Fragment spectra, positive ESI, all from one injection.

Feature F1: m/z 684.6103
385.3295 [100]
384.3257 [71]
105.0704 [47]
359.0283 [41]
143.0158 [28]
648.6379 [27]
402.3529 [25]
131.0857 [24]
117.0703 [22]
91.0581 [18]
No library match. No confident formula. Low-mass fragments fit 131.0857 C10H11+, 117.0703 C9H9+, 105.0704 C8H9+. tR 32.1 min.

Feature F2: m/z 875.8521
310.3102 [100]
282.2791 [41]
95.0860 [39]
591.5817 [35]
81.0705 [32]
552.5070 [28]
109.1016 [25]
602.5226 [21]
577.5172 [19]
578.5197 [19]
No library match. No confident formula. Low-mass fragments fit 109.1016 C8H13+, 95.0860 C7H11+, 81.0705 C6H9+. tR 32.2 min.

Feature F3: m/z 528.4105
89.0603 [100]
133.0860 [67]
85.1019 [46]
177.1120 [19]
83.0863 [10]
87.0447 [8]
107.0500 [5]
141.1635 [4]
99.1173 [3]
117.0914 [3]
Tentatively CCCCCCCCCCOCCOCCOCCOCCOCCOCCOCCOCCO or a related isomer (C26H54O9, [M+NH4]+). Class: Organooxygen compounds. tR 32.4 min.
Chance of each structure for C26H54O9 [M+NH4]+: CCCCCCCCCCOCCOCCOCCOCCOCCOCCOCCOCCO: 47% | CC(C)CCCCCCCOCCOCCOCCOCCOCCOCCOCCOCCO: 8% | CCCCCC(CCC)COCCOCCOCCOCCOCCOCCOCCOCCO: 4% | something else: 41%

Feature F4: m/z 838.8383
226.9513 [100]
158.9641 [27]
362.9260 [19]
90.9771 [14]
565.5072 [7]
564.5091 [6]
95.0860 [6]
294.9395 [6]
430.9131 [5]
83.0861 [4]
Reads as salt cluster ion (C12O12F18Na7+). This scan alone may not settle the call. tR 32.4 min.

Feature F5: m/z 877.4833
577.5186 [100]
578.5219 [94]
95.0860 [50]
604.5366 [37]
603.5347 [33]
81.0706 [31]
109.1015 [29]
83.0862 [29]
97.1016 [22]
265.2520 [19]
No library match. No confident formula. Low-mass fragments fit 109.1015 C8H13+, 95.0860 C7H11+, 81.0706 C6H9+. tR 32.4 min.

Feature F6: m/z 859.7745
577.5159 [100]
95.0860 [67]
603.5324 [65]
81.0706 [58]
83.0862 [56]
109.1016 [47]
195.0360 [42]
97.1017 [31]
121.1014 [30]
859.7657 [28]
Main product ions: 95.0860 C7H11+, 81.0706 C6H9+. Ion formula C55H103O6+; adduct and structure open. Class: Glycerolipids. tR 32.4 min.

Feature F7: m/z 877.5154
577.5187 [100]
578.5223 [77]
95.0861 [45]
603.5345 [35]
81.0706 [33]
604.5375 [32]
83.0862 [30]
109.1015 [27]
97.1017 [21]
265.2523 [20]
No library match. No confident formula. Low-mass fragments fit 95.0861 C7H11+, 83.0862 C6H11+, 81.0706 C6H9+. tR 32.4 min.

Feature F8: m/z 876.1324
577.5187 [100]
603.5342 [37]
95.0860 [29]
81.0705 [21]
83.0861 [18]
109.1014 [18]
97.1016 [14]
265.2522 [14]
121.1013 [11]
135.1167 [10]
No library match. No confident formula. Low-mass fragments fit 95.0860 C7H11+, 83.0861 C6H11+, 81.0705 C6H9+. tR 32.5 min.

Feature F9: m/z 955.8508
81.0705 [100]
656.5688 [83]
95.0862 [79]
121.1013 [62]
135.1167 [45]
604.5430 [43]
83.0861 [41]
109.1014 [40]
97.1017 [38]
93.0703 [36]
Ion formula probably C61H112NO6+. tR 32.6 min.

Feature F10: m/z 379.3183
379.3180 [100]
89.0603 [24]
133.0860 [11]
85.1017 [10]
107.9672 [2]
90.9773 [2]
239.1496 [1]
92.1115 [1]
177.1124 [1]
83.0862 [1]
Peaks explained: 85.1017 C6H13+, 83.0862 C6H11+. Ion formula probably C22H44NaO3+. tR 32.6 min.

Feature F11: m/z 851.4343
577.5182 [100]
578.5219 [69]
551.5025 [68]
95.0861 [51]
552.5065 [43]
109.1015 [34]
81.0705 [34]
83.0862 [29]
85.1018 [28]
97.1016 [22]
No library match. No confident formula. Low-mass fragments fit 109.1015 C8H13+, 95.0861 C7H11+, 81.0705 C6H9+. tR 32.6 min.

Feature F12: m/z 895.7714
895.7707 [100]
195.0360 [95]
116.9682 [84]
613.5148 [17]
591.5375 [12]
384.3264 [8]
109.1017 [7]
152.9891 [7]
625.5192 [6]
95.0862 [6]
Ion formula probably C56H104NaO6+. This ion alone may not settle the call. Much of the strong signal is not assigned to this ion. tR 32.6 min.

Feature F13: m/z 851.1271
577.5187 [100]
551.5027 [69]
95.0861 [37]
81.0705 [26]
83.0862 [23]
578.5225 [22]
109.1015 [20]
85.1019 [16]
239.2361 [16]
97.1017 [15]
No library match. No confident formula. Low-mass fragments fit 95.0861 C7H11+, 83.0862 C6H11+, 81.0705 C6H9+. tR 32.6 min.

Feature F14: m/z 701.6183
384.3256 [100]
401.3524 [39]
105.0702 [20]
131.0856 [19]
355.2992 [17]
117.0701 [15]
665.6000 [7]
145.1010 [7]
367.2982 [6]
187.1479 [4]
Ion formula probably C44H81N2O4+. tR 32.7 min.
Chance of each structure for C44H80N2O4 [M+H]+: CCCCCCC(O)CCCCCCCCCCC(=O)NCc1cccc(CNC(=O)CCCCCCCCCCC(O)CCCCCC)c1: 42% | something else: 58%

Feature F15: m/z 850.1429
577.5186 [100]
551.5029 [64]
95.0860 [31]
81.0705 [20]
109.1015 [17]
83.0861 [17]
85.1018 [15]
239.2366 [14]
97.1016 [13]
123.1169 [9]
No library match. No confident formula. Low-mass fragments fit 109.1015 C8H13+, 95.0860 C7H11+, 81.0705 C6H9+. tR 32.7 min.

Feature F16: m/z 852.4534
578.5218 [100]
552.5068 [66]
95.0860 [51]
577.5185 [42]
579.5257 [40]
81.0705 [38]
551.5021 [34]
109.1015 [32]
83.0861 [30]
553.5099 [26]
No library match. No confident formula. Low-mass fragments fit 109.1015 C8H13+, 95.0860 C7H11+, 81.0705 C6H9+. tR 32.7 min.

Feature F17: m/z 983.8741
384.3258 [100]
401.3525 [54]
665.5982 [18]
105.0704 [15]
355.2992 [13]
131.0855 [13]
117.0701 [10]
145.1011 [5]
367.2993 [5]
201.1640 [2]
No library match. No confident formula. Low-mass fragments fit 117.0701 C9H9+, 105.0704 C8H9+. tR 32.7 min.

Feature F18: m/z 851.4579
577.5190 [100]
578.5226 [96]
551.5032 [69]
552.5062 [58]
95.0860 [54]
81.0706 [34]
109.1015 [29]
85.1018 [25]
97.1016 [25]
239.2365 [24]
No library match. No confident formula. Low-mass fragments fit 109.1015 C8H13+, 95.0860 C7H11+, 81.0706 C6H9+. tR 32.7 min.

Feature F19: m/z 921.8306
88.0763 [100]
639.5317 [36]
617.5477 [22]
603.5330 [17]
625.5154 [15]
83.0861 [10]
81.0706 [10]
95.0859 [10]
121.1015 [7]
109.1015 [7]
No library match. No confident formula. Low-mass fragments fit 88.0763 C4H10NO+, 83.0861 C6H11+, 81.0706 C6H9+. tR 32.7 min.

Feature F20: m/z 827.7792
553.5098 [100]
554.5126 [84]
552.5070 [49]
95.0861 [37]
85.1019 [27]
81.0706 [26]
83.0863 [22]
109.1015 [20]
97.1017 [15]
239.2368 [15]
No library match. No confident formula. Low-mass fragments fit 95.0861 C7H11+, 85.1019 C6H13+, 81.0706 C6H9+. tR 32.8 min.

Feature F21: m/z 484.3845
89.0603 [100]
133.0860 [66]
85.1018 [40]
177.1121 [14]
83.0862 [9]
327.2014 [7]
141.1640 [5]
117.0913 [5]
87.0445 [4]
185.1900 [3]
Tentatively CCCCCCCCCCOCCOCCOCCOCCOCCOCCOCCO or a related isomer (C24H50O8, [M+NH4]+). tR 32.8 min.
Chance of each structure for C24H50O8 [M+NH4]+: CCCCCCCCCCOCCOCCOCCOCCOCCOCCOCCO: 54% | something else: 46%

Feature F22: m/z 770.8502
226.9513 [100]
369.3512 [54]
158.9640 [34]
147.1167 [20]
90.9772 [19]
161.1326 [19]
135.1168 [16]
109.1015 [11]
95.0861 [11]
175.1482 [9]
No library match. No confident formula. Low-mass fragments fit 161.1326 C12H17+, 135.1168 C10H15+, 109.1015 C8H13+. tR 32.8 min.

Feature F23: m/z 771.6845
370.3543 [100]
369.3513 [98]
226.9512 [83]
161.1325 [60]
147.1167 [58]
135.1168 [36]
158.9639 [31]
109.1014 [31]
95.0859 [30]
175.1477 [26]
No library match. No confident formula. Low-mass fragments fit 135.1168 C10H15+, 109.1014 C8H13+, 95.0859 C7H11+. tR 32.8 min.

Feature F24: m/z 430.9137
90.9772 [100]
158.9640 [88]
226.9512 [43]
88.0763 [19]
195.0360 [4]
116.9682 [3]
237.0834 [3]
Reads as salt cluster ion (C6H6O12Na7+). tR 32.9 min.

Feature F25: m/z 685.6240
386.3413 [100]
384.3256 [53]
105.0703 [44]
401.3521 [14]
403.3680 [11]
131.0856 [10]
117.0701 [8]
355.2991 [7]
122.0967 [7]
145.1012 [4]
Fragment formulas: 131.0856 C10H11+, 122.0967 C8H12N+, 117.0701 C9H9+, 105.0703 C8H9+. Ion formula probably C44H81N2O3+. tR 32.9 min.

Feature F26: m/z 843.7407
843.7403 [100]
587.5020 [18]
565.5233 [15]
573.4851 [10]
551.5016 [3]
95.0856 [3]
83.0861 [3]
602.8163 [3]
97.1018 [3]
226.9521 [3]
Ion C52H100NaO6+, likely [M+Na]+ of C52H100O6; structure open. tR 33.0 min.

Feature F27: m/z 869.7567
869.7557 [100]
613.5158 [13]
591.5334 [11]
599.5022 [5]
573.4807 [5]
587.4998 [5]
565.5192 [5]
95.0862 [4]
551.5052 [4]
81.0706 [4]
Ion formula C54H102NaO6+; adduct and structure open. Class: Glycerolipids. tR 33.0 min.

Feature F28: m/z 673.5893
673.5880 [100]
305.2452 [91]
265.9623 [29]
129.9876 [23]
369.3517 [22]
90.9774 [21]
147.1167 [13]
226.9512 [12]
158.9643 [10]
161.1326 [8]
Ion C45H78NaO2+, likely [M+Na]+ of C45H78O2; structure open. Class: Steroids and steroid derivatives. tR 33.0 min.

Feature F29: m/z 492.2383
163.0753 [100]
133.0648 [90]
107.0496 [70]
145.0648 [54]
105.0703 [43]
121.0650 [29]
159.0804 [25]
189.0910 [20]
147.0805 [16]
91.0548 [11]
Ion C29H34NO6+, likely [M+NH4]+ of C29H30O6; structure open. Class: Benzene and substituted derivatives. tR 33.0 min.
Chance of each structure for C29H30O6 [M+NH4]+: c1ccc(OCC2CO2)c(Cc2cccc(Cc3ccccc3OCC3CO3)c2OCC2CO2)c1: 9% | CC(c1ccc(OCC2CO2)cc1)(c1ccc(OCC2CO2)cc1)c1ccc(OCC2CO2)cc1: 6% | c1cc(OCC2CO2)ccc1Cc1ccc(Cc2ccc(OCC3CO3)cc2)c(OCC2CO2)c1: 4% | something else: 81%

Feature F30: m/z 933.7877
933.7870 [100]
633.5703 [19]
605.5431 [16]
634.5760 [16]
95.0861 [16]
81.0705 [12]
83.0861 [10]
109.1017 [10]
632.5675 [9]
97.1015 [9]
Ion formula probably C59H106NaO6+. tR 33.1 min.

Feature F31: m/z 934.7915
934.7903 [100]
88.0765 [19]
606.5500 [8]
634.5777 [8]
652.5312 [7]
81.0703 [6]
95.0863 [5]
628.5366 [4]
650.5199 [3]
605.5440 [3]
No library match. No confident formula. Low-mass fragments fit 95.0863 C7H11+, 88.0765 C4H10NO+, 81.0703 C6H9+. tR 33.1 min.

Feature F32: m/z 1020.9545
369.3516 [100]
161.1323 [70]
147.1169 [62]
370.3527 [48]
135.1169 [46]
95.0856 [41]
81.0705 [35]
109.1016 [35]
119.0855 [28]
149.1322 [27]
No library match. No confident formula. Low-mass fragments fit 147.1169 C11H15+, 135.1169 C10H15+, 95.0856 C7H11+. tR 33.1 min.

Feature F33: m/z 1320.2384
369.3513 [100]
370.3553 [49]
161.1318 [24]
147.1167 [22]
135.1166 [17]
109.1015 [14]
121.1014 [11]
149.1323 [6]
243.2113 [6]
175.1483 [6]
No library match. No confident formula. Low-mass fragments fit 121.1014 C9H13+, 109.1015 C8H13+. tR 33.1 min.

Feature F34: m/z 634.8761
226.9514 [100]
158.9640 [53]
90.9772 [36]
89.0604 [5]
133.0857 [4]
Likely inorganic or metal-containing ion. tR 33.1 min.

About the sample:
Organism: Homo sapiens
Instrument: Exactive (Thermo Scientific)
Material: hepatoma cells
Treatment: untreated control
Extract: chloroform/methanol
Strain: HepG2
Dataset: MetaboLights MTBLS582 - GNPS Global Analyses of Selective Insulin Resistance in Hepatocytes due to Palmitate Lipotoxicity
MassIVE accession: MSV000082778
